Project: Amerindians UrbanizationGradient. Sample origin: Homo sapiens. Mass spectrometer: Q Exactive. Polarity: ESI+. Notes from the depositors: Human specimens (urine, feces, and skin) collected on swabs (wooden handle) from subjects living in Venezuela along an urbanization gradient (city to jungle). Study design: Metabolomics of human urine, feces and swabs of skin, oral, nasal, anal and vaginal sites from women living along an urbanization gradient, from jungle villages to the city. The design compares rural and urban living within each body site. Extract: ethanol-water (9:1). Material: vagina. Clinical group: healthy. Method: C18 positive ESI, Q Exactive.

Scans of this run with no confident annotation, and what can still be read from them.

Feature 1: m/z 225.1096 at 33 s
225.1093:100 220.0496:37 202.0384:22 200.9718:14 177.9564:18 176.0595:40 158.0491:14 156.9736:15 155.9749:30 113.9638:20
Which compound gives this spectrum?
No annotation.

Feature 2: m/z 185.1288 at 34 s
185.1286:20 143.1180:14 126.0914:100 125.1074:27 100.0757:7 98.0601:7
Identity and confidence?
Likely formula C9H16N2O2 ([M+H]+, ion C9H17N2O2+).
Peak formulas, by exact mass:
- 98.0601: C5H8NO+ loss of C4H9NO
- 100.0757: C5H10NO+ loss of C4H7NO
- 126.0914: C7H12NO+ loss of C2H5NO
- 143.1180: C7H15N2O+ loss of C2H2O
- 185.1286: precursor
Ranked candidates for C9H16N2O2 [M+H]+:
- N-[3-(2-oxopyrrolidin-1-yl)propyl]acetamide, CC(=O)NCCCN1CCCC1=O, p=26%
- other, p=74%

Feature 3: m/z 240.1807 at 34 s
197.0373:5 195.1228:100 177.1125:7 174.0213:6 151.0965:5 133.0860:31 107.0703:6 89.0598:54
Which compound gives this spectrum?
Likely 3,6,9,12-Tetraoxatetradecan-1-ol, CCOCCOCCOCCOCCO (C10H22O5, [M+NH4]+).
Peak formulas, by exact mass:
- 89.0598: C4H9O2+
- 107.0703: C4H11O3+ from *OCCOCCO
- 151.0965: C6H15O4+ from *OCCOCCOCCO
- 177.1125: C8H17O4+ loss of C2H9NO
- 195.1228: C8H19O5+ loss of C2H7N
Ranked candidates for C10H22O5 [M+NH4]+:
- 3,6,9,12-Tetraoxatetradecan-1-ol, CCOCCOCCOCCOCCO, p=72%
- other, p=28%

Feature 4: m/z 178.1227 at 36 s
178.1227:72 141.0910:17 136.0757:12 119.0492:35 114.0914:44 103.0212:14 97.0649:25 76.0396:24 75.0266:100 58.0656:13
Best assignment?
The ion is C11H16NO+.

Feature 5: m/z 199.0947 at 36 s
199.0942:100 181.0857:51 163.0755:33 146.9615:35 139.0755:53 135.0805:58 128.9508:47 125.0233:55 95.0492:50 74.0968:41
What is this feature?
Unassigned.

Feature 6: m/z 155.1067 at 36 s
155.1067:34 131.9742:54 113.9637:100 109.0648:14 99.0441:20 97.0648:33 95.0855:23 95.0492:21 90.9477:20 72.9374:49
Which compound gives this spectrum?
Likely formula C9H14O2 ([M+H]+, ion C9H15O2+). Much of the strong signal is not assigned to this ion.

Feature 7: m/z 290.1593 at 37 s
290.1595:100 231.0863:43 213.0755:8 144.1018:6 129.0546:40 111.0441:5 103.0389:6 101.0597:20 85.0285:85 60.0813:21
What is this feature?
Tentatively the lipid CAR 6:1;O2 (C13H23NO6, [M+H]+).
Peak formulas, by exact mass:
- 60.0813: C3H10N+
- 85.0285: C4H5O2+
- 101.0597: C5H9O2+
- 103.0389: C4H7O3+
- 111.0441: C6H7O2+
- 129.0546: C6H9O3+
- 144.1018: C7H14NO2+
- 213.0755: C10H13O5+ loss of C3H11NO
- 231.0863: C10H15O6+ loss of C3H9N
- 290.1595: precursor

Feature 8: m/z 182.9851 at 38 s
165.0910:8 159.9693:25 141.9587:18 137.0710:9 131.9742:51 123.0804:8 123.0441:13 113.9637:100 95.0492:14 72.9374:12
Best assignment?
Probably not a sample metabolite as such: iron adduct ion, FeC5H7N2O2+. This scan alone may not settle the call.

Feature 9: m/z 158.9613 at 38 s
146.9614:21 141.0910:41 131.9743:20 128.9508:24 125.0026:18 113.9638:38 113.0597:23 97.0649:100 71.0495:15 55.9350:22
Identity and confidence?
Reads as inorganic or metal-containing ion.

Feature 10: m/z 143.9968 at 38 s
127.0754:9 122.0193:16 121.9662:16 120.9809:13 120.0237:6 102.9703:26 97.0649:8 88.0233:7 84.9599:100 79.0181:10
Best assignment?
Reads as inorganic or metal-containing ion.

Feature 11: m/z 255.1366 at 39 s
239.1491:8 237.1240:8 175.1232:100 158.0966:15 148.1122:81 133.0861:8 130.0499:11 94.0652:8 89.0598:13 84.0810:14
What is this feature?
Tentatively pyrraline, NC(CCCCn1c(C=O)ccc1CO)C(=O)O or a related isomer (C12H18N2O4, [M+H]+).
Peak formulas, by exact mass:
- 84.0810: C5H10N+
- 89.0598: C4H9O2+
- 94.0652: C6H8N+
- 130.0499: C5H8NO3+
- 148.1122: C10H14N+
- 158.0966: C11H12N+ loss of CH7NO4
- 175.1232: C11H15N2+ loss of CH4O4
- 237.1240: C12H17N2O3+ loss of H2O
Ranked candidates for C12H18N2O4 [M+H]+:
- pyrraline, NC(CCCCn1c(C=O)ccc1CO)C(=O)O, p=35%
- other, p=65%

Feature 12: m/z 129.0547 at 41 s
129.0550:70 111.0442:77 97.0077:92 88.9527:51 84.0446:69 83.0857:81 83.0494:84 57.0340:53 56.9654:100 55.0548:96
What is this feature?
Precursor loses H2O to 111.0442, CH2O2 to 83.0494, C2H2O3 to 55.0548. Low-mass fragments fit 84.0446 C4H6NO+, 57.0340 C3H5O+, 55.0548 C4H7+. Possible markers: 84.0446 (glutamate or glutamine fragment).

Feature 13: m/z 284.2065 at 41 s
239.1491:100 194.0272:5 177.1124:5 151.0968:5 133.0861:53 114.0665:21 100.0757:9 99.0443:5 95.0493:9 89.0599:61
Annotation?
[M+NH4]+ of C12H26O6; best candidate, uncertain: 3,6,9,12,15-Pentaoxaheptadecan-1-ol, CCOCCOCCOCCOCCOCCO. Class: Organooxygen compounds.
Peak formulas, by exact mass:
- 89.0599: C4H9O2+
- 95.0493: C6H7O+
- 99.0443: C5H7O2+
- 151.0968: C6H15O4+
- 239.1491: C10H23O6+ loss of C2H7N
Ranked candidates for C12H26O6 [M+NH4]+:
- 3,6,9,12,15-Pentaoxaheptadecan-1-ol, CCOCCOCCOCCOCCOCCO, p=50%
- other, p=50%

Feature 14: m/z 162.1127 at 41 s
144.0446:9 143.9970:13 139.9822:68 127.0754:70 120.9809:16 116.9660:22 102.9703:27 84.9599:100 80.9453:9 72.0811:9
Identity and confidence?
Likely formula C7H12O3 ([M+NH4]+, ion C7H16NO3+). Much of the strong signal is not assigned to this ion.

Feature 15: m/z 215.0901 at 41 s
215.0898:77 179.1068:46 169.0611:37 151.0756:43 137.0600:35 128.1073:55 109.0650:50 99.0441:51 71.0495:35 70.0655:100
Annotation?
Low-mass fragments fit 70.0655 C4H8N+. Possible markers: 70.0655 (proline immonium).

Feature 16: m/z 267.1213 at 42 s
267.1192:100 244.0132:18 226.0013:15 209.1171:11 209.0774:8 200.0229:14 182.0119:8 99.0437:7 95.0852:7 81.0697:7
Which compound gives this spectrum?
Low-mass fragments fit 95.0852 C7H11+, 81.0697 C6H9+.

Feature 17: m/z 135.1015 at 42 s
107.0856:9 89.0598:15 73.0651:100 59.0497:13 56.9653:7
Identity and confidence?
Likely 2-(2-Ethoxyethoxy)ethanol, CCOCCOCCO (C6H14O3, [M+H]+).
Peak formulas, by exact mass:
- 59.0497: C3H7O+ loss of C3H8O2
- 73.0651: C4H9O+ from *CCOCC
- 89.0598: C4H9O2+ loss of C2H6O
Ranked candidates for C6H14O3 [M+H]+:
- 2-(2-Ethoxyethoxy)ethanol, CCOCCOCCO, p=79%
- other, p=21%

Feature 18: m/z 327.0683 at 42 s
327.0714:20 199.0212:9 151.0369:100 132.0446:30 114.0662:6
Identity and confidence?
Likely formula C12H16O9 ([M+Na]+, ion C12H16NaO9+). This scan alone may not settle the call.
Peak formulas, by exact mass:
- 151.0369: C6H8NaO3+
- 199.0212: C6H8NaO6+
- 327.0714: precursor

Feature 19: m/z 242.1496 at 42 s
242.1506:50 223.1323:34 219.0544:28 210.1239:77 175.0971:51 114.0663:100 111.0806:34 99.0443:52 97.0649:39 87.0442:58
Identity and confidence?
The ion is C11H20N3O3+. This scan alone may not settle the call.
Peak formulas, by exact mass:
- 87.0442: C4H7O2+
- 97.0649: C6H9O+
- 99.0443: C5H7O2+
- 111.0806: C7H11O+
- 114.0663: C4H8N3O+
- 210.1239: C10H16N3O2+ loss of CH4O
- 223.1323: C11H17N3O2+•
- 242.1506: precursor

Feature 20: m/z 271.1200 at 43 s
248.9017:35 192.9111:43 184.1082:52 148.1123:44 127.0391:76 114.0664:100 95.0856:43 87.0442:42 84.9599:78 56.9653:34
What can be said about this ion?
Low-mass fragments fit 148.1123 C10H14N+, 95.0856 C7H11+, 87.0442 C4H7O2+.

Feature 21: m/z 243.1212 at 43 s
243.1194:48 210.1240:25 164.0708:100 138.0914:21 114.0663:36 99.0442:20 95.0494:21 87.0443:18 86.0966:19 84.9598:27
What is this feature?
Low-mass fragments fit 87.0443 C4H7O2+, 86.0966 C5H12N+. Possible markers: 86.0966 (leucine or isoleucine immonium).

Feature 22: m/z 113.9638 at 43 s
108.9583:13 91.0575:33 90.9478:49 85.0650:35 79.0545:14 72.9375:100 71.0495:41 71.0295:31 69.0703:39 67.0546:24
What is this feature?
Unassigned.

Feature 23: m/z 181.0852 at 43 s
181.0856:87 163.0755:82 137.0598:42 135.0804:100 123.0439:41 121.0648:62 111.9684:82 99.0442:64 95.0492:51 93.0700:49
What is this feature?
Likely formula C10H12O3 ([M+H]+, ion C10H13O3+).
Peak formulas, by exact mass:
- 93.0700: C7H9+ loss of C3H4O3
- 95.0492: C6H7O+ loss of C4H6O2
- 99.0442: C5H7O2+ loss of C5H6O
- 121.0648: C8H9O+ loss of C2H4O2
- 123.0439: C7H7O2+ loss of C3H6O
- 135.0804: C9H11O+ loss of CH2O2
- 137.0598: C8H9O2+ loss of C2H4O
- 163.0755: C10H11O2+ loss of H2O
- 181.0856: precursor

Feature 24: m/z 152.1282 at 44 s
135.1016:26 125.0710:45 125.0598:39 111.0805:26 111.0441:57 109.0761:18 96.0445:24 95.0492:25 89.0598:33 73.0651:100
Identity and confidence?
[M+NH4]+ of C6H14O3; best candidate, uncertain: 2-(2-Ethoxyethoxy)ethanol, CCOCCOCCO. Much of the strong signal is not assigned to this ion.

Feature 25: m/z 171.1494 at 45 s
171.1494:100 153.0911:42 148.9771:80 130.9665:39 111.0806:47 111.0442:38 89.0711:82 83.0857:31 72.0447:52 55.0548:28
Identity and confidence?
Tentative composition C9H19N2O+.

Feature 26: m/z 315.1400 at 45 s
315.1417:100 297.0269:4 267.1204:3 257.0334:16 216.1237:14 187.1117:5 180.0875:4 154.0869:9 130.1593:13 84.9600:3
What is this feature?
Low-mass fragments fit 154.0869 C8H12NO2+.

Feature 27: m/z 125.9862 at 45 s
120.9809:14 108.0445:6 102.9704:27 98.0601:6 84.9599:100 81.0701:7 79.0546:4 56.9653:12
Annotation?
Probably not a sample metabolite as such: calcium adduct ion, CaC3H4NO2+.

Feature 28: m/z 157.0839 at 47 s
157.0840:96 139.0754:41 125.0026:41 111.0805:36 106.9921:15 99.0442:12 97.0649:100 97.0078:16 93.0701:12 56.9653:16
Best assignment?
No annotation.

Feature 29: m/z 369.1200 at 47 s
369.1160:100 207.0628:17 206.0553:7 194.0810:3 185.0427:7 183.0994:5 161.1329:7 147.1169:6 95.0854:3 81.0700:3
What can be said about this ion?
Tentative composition C17H21O9+. The call may need more than this one scan.

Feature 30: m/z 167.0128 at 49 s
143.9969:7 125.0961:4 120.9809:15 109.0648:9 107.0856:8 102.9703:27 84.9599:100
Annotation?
Reads as inorganic or metal-containing ion.

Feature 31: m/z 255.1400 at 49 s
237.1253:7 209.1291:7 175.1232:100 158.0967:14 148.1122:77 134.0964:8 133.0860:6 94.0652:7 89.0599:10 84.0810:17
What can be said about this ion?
Low-mass fragments fit 89.0599 C4H9O2+.

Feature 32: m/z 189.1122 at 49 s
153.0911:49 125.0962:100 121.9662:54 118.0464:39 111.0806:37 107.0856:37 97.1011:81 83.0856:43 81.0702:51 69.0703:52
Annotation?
Precursor loses 2 H2O to 153.0911. Low-mass fragments fit 97.1011 C7H13+, 83.0856 C6H11+, 81.0702 C6H9+, 69.0703 C5H9+.

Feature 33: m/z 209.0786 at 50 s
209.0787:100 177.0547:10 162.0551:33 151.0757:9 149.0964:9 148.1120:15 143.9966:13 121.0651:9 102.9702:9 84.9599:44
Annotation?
Not annotated.

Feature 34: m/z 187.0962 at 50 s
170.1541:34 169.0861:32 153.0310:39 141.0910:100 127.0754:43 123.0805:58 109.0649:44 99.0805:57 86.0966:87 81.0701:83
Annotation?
Precursor loses H2O to 169.0861, CH2O2 to 141.0910, C2H4O2 to 127.0754. Low-mass fragments fit 81.0701 C6H9+.
